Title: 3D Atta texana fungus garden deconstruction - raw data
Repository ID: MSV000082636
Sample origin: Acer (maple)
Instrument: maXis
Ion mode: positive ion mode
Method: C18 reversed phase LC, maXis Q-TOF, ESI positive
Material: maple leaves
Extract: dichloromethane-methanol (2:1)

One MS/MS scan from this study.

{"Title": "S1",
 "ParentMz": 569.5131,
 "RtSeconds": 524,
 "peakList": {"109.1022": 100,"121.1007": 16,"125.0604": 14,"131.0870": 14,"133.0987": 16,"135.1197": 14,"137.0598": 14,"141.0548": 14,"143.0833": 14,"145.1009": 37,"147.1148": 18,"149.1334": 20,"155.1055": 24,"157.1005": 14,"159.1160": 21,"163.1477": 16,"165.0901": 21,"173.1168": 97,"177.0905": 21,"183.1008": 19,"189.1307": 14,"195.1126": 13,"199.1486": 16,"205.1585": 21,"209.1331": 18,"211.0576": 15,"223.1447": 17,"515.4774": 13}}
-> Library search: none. No formula scored well. Small ions: 163.1477 C12H19+, 159.1160 C12H15+, 157.1005 C12H13+, 145.1009 C11H13+, 141.0548 C7H9O3+, 121.1007 C9H13+.
